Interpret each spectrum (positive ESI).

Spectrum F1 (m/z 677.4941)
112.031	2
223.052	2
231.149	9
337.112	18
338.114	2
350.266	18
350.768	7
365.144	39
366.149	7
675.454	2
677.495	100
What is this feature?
Ion formula probably C38H70NaO8+. This ion alone may not settle the call. RT 471 s.

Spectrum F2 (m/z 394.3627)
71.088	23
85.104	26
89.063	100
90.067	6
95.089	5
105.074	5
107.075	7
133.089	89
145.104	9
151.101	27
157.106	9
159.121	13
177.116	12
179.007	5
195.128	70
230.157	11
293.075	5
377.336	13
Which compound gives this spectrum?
Losses from the precursor: NH3 to 377.336. By mass alone: 71.088 C5H11+. Formula: undetermined. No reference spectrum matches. RT 454 s.

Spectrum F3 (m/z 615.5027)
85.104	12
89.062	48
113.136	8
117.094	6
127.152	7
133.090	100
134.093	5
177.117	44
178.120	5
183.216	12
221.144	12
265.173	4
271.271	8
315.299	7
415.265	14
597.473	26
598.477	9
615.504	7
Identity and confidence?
Ion formula probably C37H68NaO5+. The call may need more than this one scan. Some main peaks are unassigned, so the spectrum may be mixed. RT 444 s.

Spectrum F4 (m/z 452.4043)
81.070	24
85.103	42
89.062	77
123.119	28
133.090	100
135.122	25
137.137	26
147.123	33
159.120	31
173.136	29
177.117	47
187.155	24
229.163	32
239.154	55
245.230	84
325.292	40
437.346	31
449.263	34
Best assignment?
By mass alone: 89.062 C4H9O2+, 85.103 C6H13+. Possible markers: 89.062 (polyethylene glycol unit). Formula: undetermined. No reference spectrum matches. RT 477 s.

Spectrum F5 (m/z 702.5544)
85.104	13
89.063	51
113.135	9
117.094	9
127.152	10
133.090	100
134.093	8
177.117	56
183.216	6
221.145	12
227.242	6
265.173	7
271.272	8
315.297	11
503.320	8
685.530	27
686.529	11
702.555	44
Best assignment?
Losses from the precursor: NH3 to 685.530. By mass alone: 113.135 C8H17+. Formula: undetermined. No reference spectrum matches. RT 438 s.

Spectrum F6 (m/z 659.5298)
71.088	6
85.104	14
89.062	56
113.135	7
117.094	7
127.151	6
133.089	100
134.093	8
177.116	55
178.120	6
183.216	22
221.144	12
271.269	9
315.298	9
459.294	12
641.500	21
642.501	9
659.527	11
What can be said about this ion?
Ion formula probably C39H72NaO6+. The call may need more than this one scan. Some main peaks are unassigned, so the spectrum may be mixed. RT 456 s.

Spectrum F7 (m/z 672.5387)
85.104	7
89.062	56
97.105	8
133.089	100
134.092	7
155.185	8
177.116	54
197.230	9
221.142	14
285.284	16
329.311	14
411.371	12
459.288	7
655.511	24	C38H71O8+ (NH3 lost)
656.519	9	C37H70NO8+ (CH4 lost)
669.447	9
670.438	10
672.535	26
What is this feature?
Ion formula probably C38H74NO8+. This scan alone may not settle the call. RT 482 s.

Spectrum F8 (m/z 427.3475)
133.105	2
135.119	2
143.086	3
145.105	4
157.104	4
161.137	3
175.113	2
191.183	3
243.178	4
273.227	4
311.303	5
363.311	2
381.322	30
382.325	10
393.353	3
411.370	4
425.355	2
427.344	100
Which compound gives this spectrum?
By mass alone: 135.119 C10H15+. Formula: undetermined. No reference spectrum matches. RT 479 s.

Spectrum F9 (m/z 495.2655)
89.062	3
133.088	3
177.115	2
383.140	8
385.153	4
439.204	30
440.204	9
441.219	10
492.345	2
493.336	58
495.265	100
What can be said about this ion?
Ion formula probably C30H40O4P+. This scan alone may not settle the call. RT 485 s.

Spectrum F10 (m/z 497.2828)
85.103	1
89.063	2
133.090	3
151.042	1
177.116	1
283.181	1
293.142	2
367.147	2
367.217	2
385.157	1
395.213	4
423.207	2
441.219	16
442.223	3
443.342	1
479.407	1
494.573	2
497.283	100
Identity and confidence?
Losses from the precursor: C4H8 to 441.219. By mass alone: 85.103 C6H13+. Formula: undetermined. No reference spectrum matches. RT 464 s.

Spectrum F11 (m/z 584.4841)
85.103	13	C6H13+
89.062	62
117.094	6
127.150	6	C9H19+
133.088	100
134.091	6
177.115	40
197.229	12	C14H29+
221.142	8
241.258	10
285.285	8
329.312	7
371.233	15
395.210	18
531.238	6
567.459	17	C34H63O6+ (NH3 lost)
568.461	6
581.397	7
Which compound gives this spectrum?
Ion formula probably C34H66NO6+. The call may need more than this one scan. RT 485 s.

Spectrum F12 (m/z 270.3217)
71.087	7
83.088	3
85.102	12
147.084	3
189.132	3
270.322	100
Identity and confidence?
Formula: undetermined. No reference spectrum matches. RT 467 s.

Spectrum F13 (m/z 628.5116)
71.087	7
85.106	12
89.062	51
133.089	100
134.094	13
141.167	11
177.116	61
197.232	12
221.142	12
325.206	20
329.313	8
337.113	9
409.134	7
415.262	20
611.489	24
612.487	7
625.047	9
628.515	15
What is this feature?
Losses from the precursor: NH3 to 611.489. By mass alone: 71.087 C5H11+. Formula: undetermined. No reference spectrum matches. RT 471 s.

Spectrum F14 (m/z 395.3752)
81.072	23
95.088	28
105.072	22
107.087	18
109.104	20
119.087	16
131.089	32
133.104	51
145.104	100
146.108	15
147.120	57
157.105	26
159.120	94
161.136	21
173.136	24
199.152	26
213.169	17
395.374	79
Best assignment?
By mass alone: 107.087 C8H11+, 81.072 C6H9+. Formula: undetermined. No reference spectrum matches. RT 467 s.

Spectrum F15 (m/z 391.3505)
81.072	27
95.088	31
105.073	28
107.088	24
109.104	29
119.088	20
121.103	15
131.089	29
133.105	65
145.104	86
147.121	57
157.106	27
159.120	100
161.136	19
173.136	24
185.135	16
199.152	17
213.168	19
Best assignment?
By mass alone: 121.103 C9H13+, 107.088 C8H11+, 95.088 C7H11+, 81.072 C6H9+. Formula: undetermined. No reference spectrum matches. RT 476 s.

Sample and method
Organism or sample type: Homo sapiens
Mass spectrometer: maXis
Preparation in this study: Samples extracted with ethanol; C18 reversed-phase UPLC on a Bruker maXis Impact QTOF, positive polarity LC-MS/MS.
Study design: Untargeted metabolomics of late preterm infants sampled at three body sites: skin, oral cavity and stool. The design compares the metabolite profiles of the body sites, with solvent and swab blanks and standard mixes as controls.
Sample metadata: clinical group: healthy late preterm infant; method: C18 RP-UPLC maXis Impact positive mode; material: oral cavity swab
